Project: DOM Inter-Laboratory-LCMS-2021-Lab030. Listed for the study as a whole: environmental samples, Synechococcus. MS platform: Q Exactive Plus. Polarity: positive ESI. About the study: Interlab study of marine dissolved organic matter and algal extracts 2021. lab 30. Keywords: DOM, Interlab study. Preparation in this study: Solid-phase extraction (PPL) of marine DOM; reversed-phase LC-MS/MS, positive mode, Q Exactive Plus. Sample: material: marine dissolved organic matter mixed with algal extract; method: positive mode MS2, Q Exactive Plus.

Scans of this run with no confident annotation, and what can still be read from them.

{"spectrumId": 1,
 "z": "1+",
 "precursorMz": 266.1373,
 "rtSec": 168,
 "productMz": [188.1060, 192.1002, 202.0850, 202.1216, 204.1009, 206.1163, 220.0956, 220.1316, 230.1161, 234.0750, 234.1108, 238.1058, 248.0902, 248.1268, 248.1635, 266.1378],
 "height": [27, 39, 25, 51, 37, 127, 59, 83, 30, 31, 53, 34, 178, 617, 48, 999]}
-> Probably not a sample metabolite as such: calcium adduct ion, CaC11H25NO2Na+. (p = 0.70)

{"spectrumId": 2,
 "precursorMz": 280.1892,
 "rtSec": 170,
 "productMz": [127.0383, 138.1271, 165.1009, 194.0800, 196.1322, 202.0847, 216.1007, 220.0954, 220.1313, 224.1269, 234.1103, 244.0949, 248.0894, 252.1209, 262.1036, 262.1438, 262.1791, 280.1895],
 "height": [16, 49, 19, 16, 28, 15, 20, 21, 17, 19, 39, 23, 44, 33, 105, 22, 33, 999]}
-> Tentative composition C16H26NO3+. This scan alone may not settle the call.

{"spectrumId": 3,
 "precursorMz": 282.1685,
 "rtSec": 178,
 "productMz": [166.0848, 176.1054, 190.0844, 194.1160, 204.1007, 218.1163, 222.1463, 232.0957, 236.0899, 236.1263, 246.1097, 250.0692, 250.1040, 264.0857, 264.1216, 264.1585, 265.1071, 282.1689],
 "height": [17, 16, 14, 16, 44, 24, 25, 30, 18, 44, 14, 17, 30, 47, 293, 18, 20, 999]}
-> Ion C15H24NO4+, likely [M+H]+ of C15H23NO4; structure open.

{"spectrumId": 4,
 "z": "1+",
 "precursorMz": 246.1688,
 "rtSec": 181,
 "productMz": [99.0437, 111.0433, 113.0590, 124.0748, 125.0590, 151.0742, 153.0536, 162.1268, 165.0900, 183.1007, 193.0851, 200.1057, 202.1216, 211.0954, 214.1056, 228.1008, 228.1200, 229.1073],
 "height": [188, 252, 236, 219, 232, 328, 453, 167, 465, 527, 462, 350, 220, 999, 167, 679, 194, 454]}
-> The ion is C12H24NO4+. This scan alone may not settle the call.

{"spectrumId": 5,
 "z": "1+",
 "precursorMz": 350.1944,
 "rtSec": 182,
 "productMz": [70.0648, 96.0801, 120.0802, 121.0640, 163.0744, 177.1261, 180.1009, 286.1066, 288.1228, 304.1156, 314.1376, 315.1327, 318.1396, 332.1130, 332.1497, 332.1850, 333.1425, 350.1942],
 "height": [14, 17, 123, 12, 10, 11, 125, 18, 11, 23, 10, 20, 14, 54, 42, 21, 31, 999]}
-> Ion C19H28NO5+, likely [M+H]+ of C19H27NO5; structure open. Class: Carboxylic acids and derivatives. (p = 0.76).
Ranked candidates for C19H27NO5 [M+H]+: 7% O=C(O)CCCCCCCCC(=O)NC(Cc1ccccc1)C(=O)O (in silico); 5% COC(=O)C(Cc1ccccc1)NC(=O)CCCCCCCC(=O)O (in silico); 88% none of these
Peak formulas, by exact mass: 350.1942 precursor; 180.1009 C10H14NO2+ loss of C9H14O3; 177.1261 C12H17O+ loss of C7H11NO4; 163.0744 C10H11O2+ loss of C9H17NO3; 121.0640 C8H9O+; 120.0802 C8H10N+; 96.0801 C6H10N+; 70.0648 C4H8N+

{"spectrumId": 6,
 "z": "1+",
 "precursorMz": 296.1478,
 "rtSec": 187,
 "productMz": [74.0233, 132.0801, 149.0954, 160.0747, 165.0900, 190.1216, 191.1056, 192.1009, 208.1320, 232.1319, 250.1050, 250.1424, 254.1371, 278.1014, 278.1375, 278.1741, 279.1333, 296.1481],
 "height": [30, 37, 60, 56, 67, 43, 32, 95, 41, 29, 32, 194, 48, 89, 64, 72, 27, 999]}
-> Ion C15H22NO5+, likely [M+H]+ of C15H21NO5; structure open. (p = 0.84).
Peak formulas, by exact mass: 296.1481 precursor; 278.1375 C15H20NO4+ loss of H2O; 254.1371 C13H20NO4+ loss of C2H2O; 250.1424 C14H20NO3+ loss of CH2O2; 232.1319 C14H18NO2+ loss of CH2O2 + H2O; 208.1320 C12H18NO2+ loss of C3H4O3; 192.1009 C11H14NO2+ loss of C4H8O3; 191.1056 C12H15O2+ loss of C3H7NO3; 190.1216 C12H16NO+ loss of C3H6O4; 165.0900 C10H13O2+ loss of C5H9NO3; 160.0747 C10H10NO+ loss of C5H12O4; 149.0954 C10H13O+ loss of C5H9NO4; 132.0801 C9H10N+ loss of C6H12O5; 74.0233 C2H4NO2+

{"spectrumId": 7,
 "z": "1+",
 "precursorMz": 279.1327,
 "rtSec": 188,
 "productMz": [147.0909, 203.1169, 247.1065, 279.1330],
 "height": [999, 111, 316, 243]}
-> [M+H]+ of C14H18N2O4; best candidate, uncertain: alpha-ribazole, Cc1cc2ncn(C3OC(CO)C(O)C3O)c2cc1C. Class: Nucleoside and nucleotide analogues. (p = 0.70).
Ranked candidates for C14H18N2O4 [M+H]+: 70% alpha-ribazole, Cc1cc2ncn(C3OC(CO)C(O)C3O)c2cc1C; 30% none of these
Peak formulas, by exact mass: 279.1330 precursor; 247.1065 C13H15N2O3+ loss of CH4O; 203.1169 C12H15N2O+ loss of C2H4O3; 147.0909 C9H11N2+ loss of C5H8O4

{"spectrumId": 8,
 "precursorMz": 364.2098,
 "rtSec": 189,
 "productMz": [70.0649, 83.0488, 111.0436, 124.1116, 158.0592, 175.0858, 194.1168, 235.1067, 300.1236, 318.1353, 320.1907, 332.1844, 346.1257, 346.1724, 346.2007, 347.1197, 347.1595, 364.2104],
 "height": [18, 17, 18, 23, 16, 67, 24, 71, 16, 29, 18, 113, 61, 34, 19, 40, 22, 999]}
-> Ion C20H30NO5+, likely [M+H]+ of C20H29NO5; structure open.

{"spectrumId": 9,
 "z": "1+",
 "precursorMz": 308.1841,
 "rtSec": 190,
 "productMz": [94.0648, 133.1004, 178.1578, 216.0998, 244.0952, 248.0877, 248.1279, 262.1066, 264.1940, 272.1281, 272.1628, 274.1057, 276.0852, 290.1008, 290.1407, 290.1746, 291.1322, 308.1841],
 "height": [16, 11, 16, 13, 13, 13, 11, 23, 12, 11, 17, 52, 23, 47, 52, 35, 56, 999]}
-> Tentative composition C17H26NO4+. This scan alone may not settle the call.

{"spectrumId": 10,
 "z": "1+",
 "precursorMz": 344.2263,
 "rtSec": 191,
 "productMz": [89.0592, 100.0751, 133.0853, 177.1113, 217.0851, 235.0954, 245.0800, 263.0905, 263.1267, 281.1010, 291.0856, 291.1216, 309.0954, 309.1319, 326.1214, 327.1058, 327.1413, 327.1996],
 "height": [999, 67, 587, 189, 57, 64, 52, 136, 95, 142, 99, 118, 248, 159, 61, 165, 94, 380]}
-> [M+NH4]+ of C14H30O8; probably heptaethylene glycol, OCCOCCOCCOCCOCCOCCOCCO or a near isomer. (p = 0.89).
Ranked candidates for C14H30O8 [M+NH4]+: 14% heptaethylene glycol, OCCOCCOCCOCCOCCOCCOCCO; 86% none of these
Peak formulas, by exact mass: 327.1996 C14H31O8+ loss of NH3; 177.1113 C8H17O4+ loss of C6H17NO4; 133.0853 C6H13O3+; 89.0592 C4H9O2+

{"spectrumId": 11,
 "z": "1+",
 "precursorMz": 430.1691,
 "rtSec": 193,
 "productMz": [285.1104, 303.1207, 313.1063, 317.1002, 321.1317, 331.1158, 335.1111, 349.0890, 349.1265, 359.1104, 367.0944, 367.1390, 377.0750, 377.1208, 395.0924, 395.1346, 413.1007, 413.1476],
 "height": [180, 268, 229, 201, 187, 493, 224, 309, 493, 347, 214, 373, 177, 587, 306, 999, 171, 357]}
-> Ion C19H28NO10+, likely [M+NH4]+ of C19H24O10; structure open. (p = 0.96).
Peak formulas, by exact mass: 377.1208 C19H21O8+ loss of 2 H2O + NH3; 359.1104 C19H19O7+ loss of H9NO3; 349.1265 C18H21O7+ loss of CH7NO3; 349.0890 C17H17O8+ loss of C2H11NO2; 335.1111 C17H19O7+ loss of C2H9NO3; 331.1158 C18H19O6+ loss of CH9NO4; 321.1317 C17H21O6+ loss of C2H7NO4; 317.1002 C17H17O6+ loss of C2H11NO4; 303.1207 C17H19O5+ loss of C2H9NO5; 285.1104 C17H17O4+ loss of C2H11NO6

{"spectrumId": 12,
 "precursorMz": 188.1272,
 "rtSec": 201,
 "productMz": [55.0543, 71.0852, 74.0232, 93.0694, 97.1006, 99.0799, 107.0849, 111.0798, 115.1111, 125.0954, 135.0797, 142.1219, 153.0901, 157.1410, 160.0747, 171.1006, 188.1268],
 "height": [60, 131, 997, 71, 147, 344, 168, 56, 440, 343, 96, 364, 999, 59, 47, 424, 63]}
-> [M+H]+ of C9H17NO3; best candidate, uncertain: 2-amino-4-oxononanoic acid, CCCCCC(=O)CC(N)C(=O)O. Class: Carboxylic acids and derivatives. (p = 0.52).
Ranked candidates for C9H17NO3 [M+H]+: 52% 2-amino-4-oxononanoic acid, CCCCCC(=O)CC(N)C(=O)O; 48% none of these
Peak formulas, by exact mass: 188.1268 precursor; 171.1006 C9H15O3+ loss of NH3; 153.0901 C9H13O2+ loss of H2O + NH3; 142.1219 C8H16NO+ loss of CH2O2; 135.0797 C9H11O+ loss of 2 H2O + NH3; 125.0954 C8H13O+ loss of CH5NO2; 115.1111 C7H15O+ loss of C2H3NO2; 111.0798 C7H11O+ loss of C2H7NO2; 107.0849 C8H11+ loss of CH7NO3; 99.0799 C6H11O+ loss of C3H7NO2; 97.1006 C7H13+ loss of C2H5NO3; 93.0694 C7H9+ loss of C2H9NO3; 74.0232 C2H4NO2+ loss of C7H14O; 71.0852 C5H11+ loss of C4H7NO3; 55.0543 C4H7+ loss of C5H11NO3

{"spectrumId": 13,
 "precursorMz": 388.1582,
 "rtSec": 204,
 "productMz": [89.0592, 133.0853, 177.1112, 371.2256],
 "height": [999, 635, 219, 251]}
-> Ion C17H26NO9+, likely [M+NH4]+ of C17H22O9; structure open. (p = 0.87).
Peak formulas, by exact mass: 177.1112 C8H17O4+; 133.0853 C6H13O3+; 89.0592 C4H9O2+

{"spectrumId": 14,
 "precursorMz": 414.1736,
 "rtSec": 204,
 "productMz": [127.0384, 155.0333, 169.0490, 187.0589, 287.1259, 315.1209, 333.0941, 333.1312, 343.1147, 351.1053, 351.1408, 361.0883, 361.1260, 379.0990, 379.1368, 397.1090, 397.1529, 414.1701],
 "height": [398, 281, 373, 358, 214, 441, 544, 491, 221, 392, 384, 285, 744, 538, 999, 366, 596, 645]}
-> Mass differences fit H2O + NH3 to 379.1368. By mass alone: 169.0490 C8H9O4+, 155.0333 C7H7O4+, 127.0384 C6H7O3+. Formula: undetermined. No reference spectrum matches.

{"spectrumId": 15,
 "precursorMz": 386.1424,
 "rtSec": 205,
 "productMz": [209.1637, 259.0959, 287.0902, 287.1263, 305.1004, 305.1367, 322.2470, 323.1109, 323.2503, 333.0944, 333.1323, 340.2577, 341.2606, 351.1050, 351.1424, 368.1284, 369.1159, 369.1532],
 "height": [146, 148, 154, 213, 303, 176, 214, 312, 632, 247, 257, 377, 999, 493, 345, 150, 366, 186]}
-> Ion C17H24NO9+, likely [M+NH4]+ of C17H20O9; structure open. Some main peaks are unassigned, so the spectrum may be mixed.
